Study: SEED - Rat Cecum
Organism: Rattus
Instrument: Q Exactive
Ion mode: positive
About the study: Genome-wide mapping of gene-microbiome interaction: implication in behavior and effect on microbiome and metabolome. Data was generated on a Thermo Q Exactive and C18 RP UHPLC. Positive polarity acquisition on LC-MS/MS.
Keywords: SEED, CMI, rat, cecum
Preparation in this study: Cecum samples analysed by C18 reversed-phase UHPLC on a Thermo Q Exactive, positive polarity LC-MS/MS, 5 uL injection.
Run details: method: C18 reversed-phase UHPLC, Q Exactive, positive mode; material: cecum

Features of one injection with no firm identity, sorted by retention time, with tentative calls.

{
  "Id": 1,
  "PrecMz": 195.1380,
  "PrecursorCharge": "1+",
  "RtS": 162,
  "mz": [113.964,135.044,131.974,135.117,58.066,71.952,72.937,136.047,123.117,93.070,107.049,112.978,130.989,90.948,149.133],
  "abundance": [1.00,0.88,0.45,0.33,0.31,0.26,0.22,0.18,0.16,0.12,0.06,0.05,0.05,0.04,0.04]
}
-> Ion C12H19O2+, likely [M+H]+ of C12H18O2; structure open. Some main peaks are unassigned, so the spectrum may be mixed.

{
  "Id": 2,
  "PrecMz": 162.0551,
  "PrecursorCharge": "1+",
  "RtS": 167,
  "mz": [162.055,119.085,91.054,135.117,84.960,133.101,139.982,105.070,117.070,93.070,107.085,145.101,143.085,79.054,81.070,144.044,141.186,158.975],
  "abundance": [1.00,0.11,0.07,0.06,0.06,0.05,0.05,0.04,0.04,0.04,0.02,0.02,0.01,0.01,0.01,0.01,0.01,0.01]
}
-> Ion formula probably C9H8NO2+. A better scan would help confirm this.

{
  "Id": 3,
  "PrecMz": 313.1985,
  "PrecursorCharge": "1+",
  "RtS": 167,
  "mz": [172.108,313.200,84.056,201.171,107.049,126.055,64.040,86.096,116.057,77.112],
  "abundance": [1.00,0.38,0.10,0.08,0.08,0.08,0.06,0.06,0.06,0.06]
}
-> Small ions: 172.108 C7H14N3O2+, 107.049 C7H7O+, 86.096 C5H12N+, 84.056 C3H6N3+. Ranked ion formulas (unconfirmed): C13H25N6O3+ (score 0.11, explains 92%).

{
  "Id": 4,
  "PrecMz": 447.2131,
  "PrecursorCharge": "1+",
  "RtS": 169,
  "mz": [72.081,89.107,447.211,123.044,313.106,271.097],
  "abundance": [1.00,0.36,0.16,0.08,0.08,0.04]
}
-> Small ions: 123.044 C7H7O2+, 89.107 C4H13N2+, 72.081 C4H10N+. Ranked ion formulas (unconfirmed): C23H31N2O7+ (score 0.13, explains 79%).

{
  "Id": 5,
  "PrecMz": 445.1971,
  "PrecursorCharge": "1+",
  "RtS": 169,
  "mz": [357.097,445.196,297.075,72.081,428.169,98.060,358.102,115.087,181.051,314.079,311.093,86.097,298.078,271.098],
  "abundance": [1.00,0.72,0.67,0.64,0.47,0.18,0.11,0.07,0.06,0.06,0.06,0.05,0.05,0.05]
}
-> Small ions: 115.087 C5H11N2O+, 98.060 C5H8NO+, 86.097 C5H12N+, 72.081 C4H10N+.

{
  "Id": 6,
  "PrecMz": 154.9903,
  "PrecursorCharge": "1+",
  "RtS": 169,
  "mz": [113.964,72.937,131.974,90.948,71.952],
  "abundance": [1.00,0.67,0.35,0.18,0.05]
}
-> Reads as inorganic or metal-containing ion. Estimated probability 0.80.

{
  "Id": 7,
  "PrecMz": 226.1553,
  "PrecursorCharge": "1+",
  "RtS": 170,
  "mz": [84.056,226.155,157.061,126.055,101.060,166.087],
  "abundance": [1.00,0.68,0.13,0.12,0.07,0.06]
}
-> Ion C11H20N3O2+, likely [M+H]+ of C11H19N3O2; structure open. A better scan would help confirm this. Estimated probability 0.76.
Fragment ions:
- 84.056 C3H6N3+ loss of C8H14O2
- 101.060 C5H9O2+ loss of C6H11N3
- 126.055 C6H8NO2+ loss of C5H12N2
- 166.087 C9H12NO2+ loss of C2H8N2
- 226.155 precursor

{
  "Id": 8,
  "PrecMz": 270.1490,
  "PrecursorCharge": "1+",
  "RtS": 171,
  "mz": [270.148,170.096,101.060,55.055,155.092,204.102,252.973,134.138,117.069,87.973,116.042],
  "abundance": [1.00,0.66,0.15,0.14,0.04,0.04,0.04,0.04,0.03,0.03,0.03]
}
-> Ion C17H20NO2+, likely [M]+ of C17H20NO2; structure open. Estimated probability 0.78.
Fragment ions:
- 55.055 C4H7+
- 101.060 C5H9O2+ loss of C12H11N
- 170.096 C12H12N+ loss of C5H8O2
- 204.102 C12H14NO2+ loss of C5H6
- 270.148 precursor
Candidates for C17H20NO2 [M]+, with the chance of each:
- 9% O=C(O)CCCC[n+]1ccc(Cc2ccccc2)cc1 (in silico)
- 8% O=C(O)CCCC[n+]1cccc(Cc2ccccc2)c1 (in silico)
- 83% not listed

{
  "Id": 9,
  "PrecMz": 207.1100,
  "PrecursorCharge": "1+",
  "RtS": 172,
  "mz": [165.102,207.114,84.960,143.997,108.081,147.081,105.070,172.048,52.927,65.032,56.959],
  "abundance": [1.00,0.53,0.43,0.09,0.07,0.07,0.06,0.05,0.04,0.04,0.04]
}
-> Ion C11H15N2O2+, likely [M+H]+ of C11H14N2O2; structure open. Estimated probability 0.84.
Fragment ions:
- 105.070 C8H9+ loss of C3H6N2O2
- 108.081 C7H10N+ loss of C4H5NO2
- 147.081 C10H11O+ loss of CH4N2O
- 165.102 C9H13N2O+ loss of C2H2O
- 207.114 precursor

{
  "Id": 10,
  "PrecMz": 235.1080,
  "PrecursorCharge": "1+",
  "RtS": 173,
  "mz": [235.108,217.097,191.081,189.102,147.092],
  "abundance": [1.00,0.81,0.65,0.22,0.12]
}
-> Tentatively 4-(2-hydroxyethyl)-6,7-dimethyl-1H-quinoxaline-2,3-dione, Cc1cc2[nH]c(=O)c(=O)n(CCO)c2cc1C (C12H14N2O3, [M+H]+). Estimated probability 0.55.
Fragment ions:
- 147.092 C9H11N2+ loss of C3H4O3
- 189.102 C11H13N2O+ loss of CH2O2
- 191.081 C10H11N2O2+ loss of C2H4O
- 217.097 C12H13N2O2+ loss of H2O
- 235.108 precursor
Candidates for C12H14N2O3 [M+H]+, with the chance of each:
- 55% 4-(2-hydroxyethyl)-6,7-dimethyl-1H-quinoxaline-2,3-dione, Cc1cc2[nH]c(=O)c(=O)n(CCO)c2cc1C
- 45% not listed

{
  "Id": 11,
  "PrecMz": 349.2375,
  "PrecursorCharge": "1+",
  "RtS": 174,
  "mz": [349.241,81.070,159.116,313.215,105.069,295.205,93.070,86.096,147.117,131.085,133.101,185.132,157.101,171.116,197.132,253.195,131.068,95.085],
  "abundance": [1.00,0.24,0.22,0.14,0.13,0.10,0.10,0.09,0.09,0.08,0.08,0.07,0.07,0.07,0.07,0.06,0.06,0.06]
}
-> Mass differences fit 3 H2O to 295.205. Small ions: 159.116 C12H15+, 157.101 C12H13+, 147.117 C11H15+, 133.101 C10H13+, 105.069 C8H9+, 95.085 C7H11+, 93.070 C7H9+, 86.096 C5H12N+, 81.070 C6H9+.

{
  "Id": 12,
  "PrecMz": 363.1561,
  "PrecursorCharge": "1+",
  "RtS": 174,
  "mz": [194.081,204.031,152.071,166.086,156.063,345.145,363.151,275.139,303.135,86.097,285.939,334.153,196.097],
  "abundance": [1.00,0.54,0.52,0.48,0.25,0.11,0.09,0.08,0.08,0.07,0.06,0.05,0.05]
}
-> Ion formula probably C18H23N2O6+. Estimated probability 0.50.
Fragment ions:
- 86.097 C5H12N+
- 152.071 C8H10NO2+
- 166.086 C9H12NO2+ loss of C9H11NO4
- 194.081 C10H12NO3+ loss of C8H11NO3
- 196.097 C10H14NO3+ loss of C8H9NO3
- 275.139 C15H19N2O3+ loss of C3H4O3
- 303.135 C16H19N2O4+ loss of C2H4O2
- 345.145 C18H21N2O5+ loss of H2O
- 363.151 precursor

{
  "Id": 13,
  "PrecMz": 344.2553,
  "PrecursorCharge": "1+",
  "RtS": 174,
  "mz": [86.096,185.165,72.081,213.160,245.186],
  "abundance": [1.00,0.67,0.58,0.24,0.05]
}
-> [M+H]+ of C17H33N3O4; a weak lead is Val-Leu-Ile, CCC(C)C(NC(=O)C(CC(C)C)NC(=O)C(N)C(C)C)C(=O)O or something close to it. Class: Polypeptides. Estimated probability 0.52.
Fragment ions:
- 72.081 C4H10N+
- 86.096 C5H12N+
- 185.165 C10H21N2O+ loss of C7H13NO3
- 213.160 C11H21N2O2+ loss of C6H13NO2
- 245.186 C12H25N2O3+ loss of C5H9NO
Candidates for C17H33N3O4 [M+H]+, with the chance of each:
- 6% Val-Ile-Ile, CCC(C)C(NC(=O)C(NC(=O)C(N)C(C)C)C(C)CC)C(=O)O
- 4% Val-Ile-Leu, CCC(C)C(NC(=O)C(N)C(C)C)C(=O)NC(CC(C)C)C(=O)O
- 3% Val-Leu-Ile, CCC(C)C(NC(=O)C(CC(C)C)NC(=O)C(N)C(C)C)C(=O)O
- 87% not listed

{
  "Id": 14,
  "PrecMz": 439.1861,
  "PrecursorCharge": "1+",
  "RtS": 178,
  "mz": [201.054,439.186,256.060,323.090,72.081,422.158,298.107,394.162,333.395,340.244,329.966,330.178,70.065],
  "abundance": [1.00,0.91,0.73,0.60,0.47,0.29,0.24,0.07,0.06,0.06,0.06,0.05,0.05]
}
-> Ion C24H27N2O6+, likely [M+H]+ of C24H26N2O6; structure open. Estimated probability 0.85.
Fragment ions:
- 70.065 C4H8N+
- 72.081 C4H10N+
- 201.054 C12H9O3+
- 256.060 C14H10NO4+ loss of C10H17NO2
- 298.107 C17H16NO4+ loss of C7H11NO2
- 323.090 C19H15O5+ loss of C5H12N2O
- 422.158 C24H24NO6+ loss of NH3
- 439.186 precursor

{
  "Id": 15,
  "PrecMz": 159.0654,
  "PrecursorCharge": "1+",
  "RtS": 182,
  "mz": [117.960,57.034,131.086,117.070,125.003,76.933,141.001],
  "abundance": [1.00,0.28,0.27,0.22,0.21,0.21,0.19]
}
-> Ion formula probably C7H11O4+. A better scan would help confirm this.

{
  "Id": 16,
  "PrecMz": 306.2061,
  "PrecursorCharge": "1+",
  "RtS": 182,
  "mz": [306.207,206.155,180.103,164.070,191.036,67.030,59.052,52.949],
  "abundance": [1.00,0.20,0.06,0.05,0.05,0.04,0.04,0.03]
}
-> Ion C18H28NO3+, likely [M+H]+ of C18H27NO3; structure open. Estimated probability 0.77.
Fragment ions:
- 164.070 C9H10NO2+ loss of C9H18O
- 206.155 C13H20NO+ loss of C5H8O2
- 306.207 precursor

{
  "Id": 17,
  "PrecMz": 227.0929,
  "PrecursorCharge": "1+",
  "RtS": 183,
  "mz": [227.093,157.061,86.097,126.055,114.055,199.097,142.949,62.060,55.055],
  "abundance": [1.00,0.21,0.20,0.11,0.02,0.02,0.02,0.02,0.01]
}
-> Small ions: 86.097 C5H12N+, 62.060 C2H8NO+, 55.055 C4H7+.

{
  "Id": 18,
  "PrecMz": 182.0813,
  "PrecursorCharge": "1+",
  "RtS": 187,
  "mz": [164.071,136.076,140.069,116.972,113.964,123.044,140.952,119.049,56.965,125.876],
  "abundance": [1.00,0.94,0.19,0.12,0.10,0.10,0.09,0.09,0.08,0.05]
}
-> Ion C9H12NO3+, likely [M+H]+ of C9H11NO3; structure open. Estimated probability 0.88.
Fragment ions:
- 119.049 C8H7O+ loss of CH5NO2
- 123.044 C7H7O2+ loss of C2H5NO
- 136.076 C8H10NO+ loss of CH2O2
- 164.071 C9H10NO2+ loss of H2O
Candidates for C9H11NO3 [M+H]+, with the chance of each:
- 13% Tyrosine, NC(Cc1ccc(O)cc1)C(=O)O
- 87% not listed

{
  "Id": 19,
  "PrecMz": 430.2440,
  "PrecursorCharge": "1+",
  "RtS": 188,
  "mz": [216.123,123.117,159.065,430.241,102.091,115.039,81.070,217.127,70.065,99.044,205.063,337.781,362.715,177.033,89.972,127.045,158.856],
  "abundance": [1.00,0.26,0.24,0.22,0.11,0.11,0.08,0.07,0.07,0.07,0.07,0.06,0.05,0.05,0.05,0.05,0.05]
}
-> Likely COC(=O)CCC(=O)OCCN1C(C)(C)CC(OC(=O)CCC(=O)OC)CC1(C)C (C21H35NO8, [M+H]+). Class: Carboxylic acids and derivatives. Estimated probability 0.76.
Fragment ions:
- 70.065 C4H8N+
- 81.070 C6H9+
- 99.044 C5H7O2+
- 102.091 C5H12NO+
- 115.039 C5H7O3+ from *C(=O)CCC(=O)OC
- 123.117 C9H15+
- 159.065 C7H11O4+ from *CCOC(=O)CCC(=O)OC
- 216.123 C10H18NO4+
- 430.241 precursor
Candidates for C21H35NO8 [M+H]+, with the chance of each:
- 76% COC(=O)CCC(=O)OCCN1C(C)(C)CC(OC(=O)CCC(=O)OC)CC1(C)C
- 24% not listed

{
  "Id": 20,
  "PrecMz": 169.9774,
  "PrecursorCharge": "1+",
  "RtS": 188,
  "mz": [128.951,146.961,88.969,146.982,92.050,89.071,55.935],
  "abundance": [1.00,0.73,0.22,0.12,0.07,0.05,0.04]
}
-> Reads as inorganic or metal-containing ion. Estimated probability 0.80.

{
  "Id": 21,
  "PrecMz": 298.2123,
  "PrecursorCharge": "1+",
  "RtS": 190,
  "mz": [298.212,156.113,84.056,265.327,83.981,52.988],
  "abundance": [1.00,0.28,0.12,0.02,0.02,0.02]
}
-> Small ions: 156.113 C7H14N3O+, 84.056 C3H6N3+. Ranked ion formulas (unconfirmed): C15H28N3O3+ (score 0.44, explains 68%).

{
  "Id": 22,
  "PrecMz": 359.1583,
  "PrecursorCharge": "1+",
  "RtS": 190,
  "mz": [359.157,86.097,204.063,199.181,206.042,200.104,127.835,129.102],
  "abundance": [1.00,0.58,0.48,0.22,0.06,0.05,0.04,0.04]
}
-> Ion C17H24N2NaO5+, likely [M+Na]+ of C17H24N2O5; structure open. A better scan would help confirm this. Estimated probability 0.71.
Fragment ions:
- 86.097 C5H12N+
- 129.102 C6H13N2O+
- 200.104 C11H15NNaO+ loss of C6H9NO4
- 204.063 C9H11NNaO3+ loss of C8H13NO2
- 206.042 C8H9NNaO4+ loss of C9H15NO
- 359.157 precursor

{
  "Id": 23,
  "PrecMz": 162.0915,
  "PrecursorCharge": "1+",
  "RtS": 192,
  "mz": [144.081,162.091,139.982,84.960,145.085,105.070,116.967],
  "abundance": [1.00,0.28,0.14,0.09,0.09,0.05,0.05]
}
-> Likely Indole-3-ethanol, OCCc1c[nH]c2ccccc12 (C10H11NO, [M+H]+). Class: Indoles and derivatives. Estimated probability 0.72.
Fragment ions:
- 105.070 C8H9+ loss of C2H3NO
- 144.081 C10H10N+ loss of H2O
- 162.091 precursor
Candidates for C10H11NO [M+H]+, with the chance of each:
- 72% Indole-3-ethanol, OCCc1c[nH]c2ccccc12
- 28% not listed

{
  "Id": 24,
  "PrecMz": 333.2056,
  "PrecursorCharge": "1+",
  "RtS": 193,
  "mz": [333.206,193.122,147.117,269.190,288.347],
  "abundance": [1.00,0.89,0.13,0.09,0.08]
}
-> Ion C20H29O4+, likely [M+H]+ of C20H28O4; structure open. Estimated probability 0.71.
Fragment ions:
- 147.117 C11H15+ loss of C9H14O4
- 193.122 C12H17O2+ loss of C8H12O2
- 269.190 C19H25O+ loss of CH2O2 + H2O
- 333.206 precursor
Candidates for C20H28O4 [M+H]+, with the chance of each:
- 41% CCC=CCC1C(=O)CCC1CC(=O)OC1=CC(=O)C(C)(C)CC1
- 59% not listed

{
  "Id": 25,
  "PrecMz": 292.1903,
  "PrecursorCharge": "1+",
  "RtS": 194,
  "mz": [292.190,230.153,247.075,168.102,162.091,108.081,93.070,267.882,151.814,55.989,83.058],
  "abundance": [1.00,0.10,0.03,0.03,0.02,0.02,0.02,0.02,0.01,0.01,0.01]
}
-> Ion formula probably C17H26NO3+. A better scan would help confirm this. Estimated probability 0.87.
Fragment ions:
- 93.070 C7H9+ loss of C10H17NO3
- 108.081 C7H10N+ loss of C10H16O3
- 162.091 C10H12NO+ loss of C7H14O2
- 168.102 C9H14NO2+ loss of C8H12O
- 230.153 C15H20NO+ loss of C2H6O2
- 292.190 precursor
